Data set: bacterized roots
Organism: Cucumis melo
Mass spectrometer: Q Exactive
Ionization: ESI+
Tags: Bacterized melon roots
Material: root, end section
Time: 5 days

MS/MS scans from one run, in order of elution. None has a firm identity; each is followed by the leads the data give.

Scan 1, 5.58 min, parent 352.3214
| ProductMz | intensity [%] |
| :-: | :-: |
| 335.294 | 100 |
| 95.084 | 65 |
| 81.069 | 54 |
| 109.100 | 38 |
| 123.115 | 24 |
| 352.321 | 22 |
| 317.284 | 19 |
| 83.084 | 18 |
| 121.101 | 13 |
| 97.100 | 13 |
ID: Composition C22H42NO2+; not identified further. Another ion of the same compound would help confirm this.

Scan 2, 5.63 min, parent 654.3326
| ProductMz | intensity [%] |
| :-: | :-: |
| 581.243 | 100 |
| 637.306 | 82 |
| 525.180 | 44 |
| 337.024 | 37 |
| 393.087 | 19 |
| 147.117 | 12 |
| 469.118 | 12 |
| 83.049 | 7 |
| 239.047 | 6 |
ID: [M+NH4]+ of C33H50O8P2; best candidate, uncertain: CC(C)(C)c1ccc(OP2(=O)OCC3(CO2)COP(=O)(Oc2ccc(C(C)(C)C)cc2C(C)(C)C)OC3)c(C(C)(C)C)c1. Class: Organic phosphoric acids and derivatives. (p = 0.66).
Peak formulas, by exact mass: 637.306: C33H51O8P2+ (NH3 lost); 581.243: C29H43O8P2+ (C4H11N lost); 525.180: C25H35O8P2+ (C8H19N lost); 469.118: C21H27O8P2+ (C12H27N lost); 393.087: C15H23O8P2+; 337.024: C11H15O8P2+; 239.047: C11H12O4P+; 147.117: C11H15+; 83.049: C5H7O+
Chance of each structure for C33H50O8P2 [M+NH4]+: 66% CC(C)(C)c1ccc(OP2(=O)OCC3(CO2)COP(=O)(Oc2ccc(C(C)(C)C)cc2C(C)(C)C)OC3)c(C(C)(C)C)c1; 34% something else

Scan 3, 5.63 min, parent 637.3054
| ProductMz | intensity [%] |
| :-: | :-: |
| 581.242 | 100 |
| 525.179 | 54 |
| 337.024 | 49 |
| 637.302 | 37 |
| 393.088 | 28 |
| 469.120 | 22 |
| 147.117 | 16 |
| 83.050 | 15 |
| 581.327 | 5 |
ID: Ion formula probably C33H51O8P2+. Class: Organic phosphoric acids and derivatives. (p = 0.77).
Peak formulas, by exact mass: 637.302: precursor; 581.242: C29H43O8P2+ (C4H8 lost); 525.179: C25H35O8P2+ (C8H16 lost); 393.088: C15H23O8P2+; 337.024: C11H15O8P2+; 147.117: C11H15+; 83.050: C5H7O+

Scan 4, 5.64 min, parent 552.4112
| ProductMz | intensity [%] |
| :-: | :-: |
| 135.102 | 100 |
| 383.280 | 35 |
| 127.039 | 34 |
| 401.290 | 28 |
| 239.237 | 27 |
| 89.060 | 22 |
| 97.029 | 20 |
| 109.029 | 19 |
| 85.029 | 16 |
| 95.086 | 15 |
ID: Small ions: 135.102 C6H15O3+, 127.039 C6H7O3+, 109.029 C6H5O2+, 97.029 C5H5O2+, 95.086 C7H11+, 89.060 C4H9O2+, 85.029 C4H5O2+.

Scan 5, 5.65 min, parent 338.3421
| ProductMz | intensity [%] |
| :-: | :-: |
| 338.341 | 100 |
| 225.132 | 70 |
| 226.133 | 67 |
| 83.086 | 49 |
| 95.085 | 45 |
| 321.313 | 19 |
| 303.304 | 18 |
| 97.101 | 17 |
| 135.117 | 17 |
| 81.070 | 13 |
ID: Composition C22H44NO+; not identified further. Class: Fatty Acyls. A better scan would help confirm this. (p = 0.98).
Peak formulas, by exact mass: 338.341: precursor; 303.304: C22H39+ (H2O + NH3 lost); 135.117: C10H15+; 97.101: C7H13+; 95.085: C7H11+; 83.086: C6H11+; 81.070: C6H9+

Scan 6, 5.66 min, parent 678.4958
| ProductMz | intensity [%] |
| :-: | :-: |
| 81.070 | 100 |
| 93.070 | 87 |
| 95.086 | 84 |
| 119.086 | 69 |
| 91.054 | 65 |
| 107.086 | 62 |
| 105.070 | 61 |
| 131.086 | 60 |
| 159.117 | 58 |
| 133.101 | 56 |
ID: Ion formula probably C39H68NO8+. (p = 0.65).
Peak formulas, by exact mass: 159.117: C12H15+; 133.101: C10H13+; 131.086: C10H11+; 119.086: C9H11+; 107.086: C8H11+; 105.070: C8H9+; 95.086: C7H11+; 93.070: C7H9+; 91.054: C7H7+; 81.070: C6H9+

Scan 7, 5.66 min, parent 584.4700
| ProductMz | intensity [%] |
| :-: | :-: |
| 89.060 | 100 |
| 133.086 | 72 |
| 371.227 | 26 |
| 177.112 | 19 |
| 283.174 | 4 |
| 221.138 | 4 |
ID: Tentatively CCCCCCCCCCCCCCOCCOCCOCCOCCOCCOCCOCCOCCO or a related isomer (C30H62O9, [M+NH4]+). Class: Organooxygen compounds. (p = 0.60).
Peak formulas, by exact mass: 371.227: C16H35O9+; 283.174: C12H27O7+; 221.138: C10H21O5+; 177.112: C8H17O4+; 133.086: C6H13O3+; 89.060: C4H9O2+
Chance of each structure for C30H62O9 [M+NH4]+: 60% CCCCCCCCCCCCCCOCCOCCOCCOCCOCCOCCOCCOCCO; 40% something else

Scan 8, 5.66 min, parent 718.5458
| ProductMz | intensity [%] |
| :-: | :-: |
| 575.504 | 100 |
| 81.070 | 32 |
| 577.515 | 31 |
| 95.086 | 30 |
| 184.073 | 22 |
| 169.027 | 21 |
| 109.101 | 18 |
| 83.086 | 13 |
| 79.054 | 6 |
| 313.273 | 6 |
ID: Small ions: 109.101 C8H13+, 95.086 C7H11+, 83.086 C6H11+, 81.070 C6H9+, 79.054 C6H7+.

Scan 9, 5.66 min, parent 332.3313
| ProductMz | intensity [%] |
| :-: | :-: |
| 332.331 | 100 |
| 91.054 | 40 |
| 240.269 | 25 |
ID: Benzyl-dimethyl-tetradecylammonium, CCCCCCCCCCCCCC[N+](C)(C)Cc1ccccc1 or a close isomer (C23H42N, [M]+). Class: Benzene and substituted derivatives. (p = 0.97).
Peak formulas, by exact mass: 332.331: precursor; 240.269: C16H34N+ (C7H8 lost); 91.054: C7H7+
Chance of each structure for C23H42N [M]+: 97% Benzyl-dimethyl-tetradecylammonium, CCCCCCCCCCCCCC[N+](C)(C)Cc1ccccc1; 3% something else

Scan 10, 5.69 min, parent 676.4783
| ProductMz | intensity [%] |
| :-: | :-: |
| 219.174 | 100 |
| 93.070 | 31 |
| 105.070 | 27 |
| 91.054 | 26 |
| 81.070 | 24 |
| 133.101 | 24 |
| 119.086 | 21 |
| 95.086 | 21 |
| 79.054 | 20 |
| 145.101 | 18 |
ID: Ion formula probably C39H66NO8+. (p = 0.53).
Peak formulas, by exact mass: 219.174: C15H23O+; 145.101: C11H13+; 133.101: C10H13+; 119.086: C9H11+; 105.070: C8H9+; 95.086: C7H11+; 93.070: C7H9+; 91.054: C7H7+; 81.070: C6H9+; 79.054: C6H7+
Chance of each structure for C39H62O8 [M+NH4]+: 38% C=CC=CCCC1OC2CCC3(C)OC4C(O)CC5(C)OC(CCC=C(C)C(C)=CCO)C(C)CC5OC4CC3OC2CCC1(C)O; 62% something else

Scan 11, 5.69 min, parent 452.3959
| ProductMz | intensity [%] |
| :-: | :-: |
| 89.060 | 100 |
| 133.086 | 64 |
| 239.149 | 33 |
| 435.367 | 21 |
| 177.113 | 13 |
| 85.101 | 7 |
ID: [M+NH4]+ of C24H50O6; probably CCCCCCCCCCCCCCOCCOCCOCCOCCOCCO or a near isomer. Class: Organooxygen compounds. (p = 0.73).
Peak formulas, by exact mass: 435.367: C24H51O6+ (NH3 lost); 239.149: C10H23O6+; 85.101: C6H13+
Chance of each structure for C24H50O6 [M+NH4]+: 73% CCCCCCCCCCCCCCOCCOCCOCCOCCOCCO; 27% something else

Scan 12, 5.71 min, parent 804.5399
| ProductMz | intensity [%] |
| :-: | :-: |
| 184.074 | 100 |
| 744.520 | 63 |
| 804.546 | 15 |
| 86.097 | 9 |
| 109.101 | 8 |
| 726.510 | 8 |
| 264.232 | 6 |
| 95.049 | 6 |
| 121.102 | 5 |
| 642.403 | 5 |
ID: Ion C42H79NO11P+, likely [M+H]+ of C42H78NO11P; structure open. (p = 0.73).
Peak formulas, by exact mass: 804.546: precursor; 744.520: C40H75NO9P+ (C2H4O2 lost); 726.510: C40H73NO8P+ (C2H6O3 lost); 264.232: C17H30NO+; 184.074: C5H15NO4P+; 109.101: C8H13+; 95.049: C6H7O+; 86.097: C5H12N+

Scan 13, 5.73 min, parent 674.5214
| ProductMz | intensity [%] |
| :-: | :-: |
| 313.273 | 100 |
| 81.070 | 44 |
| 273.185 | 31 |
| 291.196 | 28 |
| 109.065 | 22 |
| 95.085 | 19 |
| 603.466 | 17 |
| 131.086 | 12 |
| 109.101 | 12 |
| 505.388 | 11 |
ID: Ion formula probably C37H72NO9+. (p = 0.50).
Peak formulas, by exact mass: 313.273: C19H37O3+; 291.196: C18H27O3+; 273.185: C18H25O2+; 131.086: C10H11+; 109.101: C8H13+; 109.065: C7H9O+; 95.085: C7H11+; 81.070: C6H9+

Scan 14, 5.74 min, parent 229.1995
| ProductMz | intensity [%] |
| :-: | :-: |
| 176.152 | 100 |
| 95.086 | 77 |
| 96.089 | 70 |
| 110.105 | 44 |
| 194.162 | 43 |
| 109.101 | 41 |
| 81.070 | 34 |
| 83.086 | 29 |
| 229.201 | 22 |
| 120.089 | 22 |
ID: Composition C13H26NO2+; not identified further. The selected precursor is its M+1 isotope peak.

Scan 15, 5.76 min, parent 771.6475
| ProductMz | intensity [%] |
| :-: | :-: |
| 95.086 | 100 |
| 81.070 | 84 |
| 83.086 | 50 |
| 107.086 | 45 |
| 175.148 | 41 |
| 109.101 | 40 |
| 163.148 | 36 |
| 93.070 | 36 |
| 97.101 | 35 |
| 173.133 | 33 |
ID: Small ions: 173.133 C13H17+, 163.148 C12H19+, 109.101 C8H13+, 107.086 C8H11+, 97.101 C7H13+, 95.086 C7H11+, 93.070 C7H9+, 83.086 C6H11+, 81.070 C6H9+.
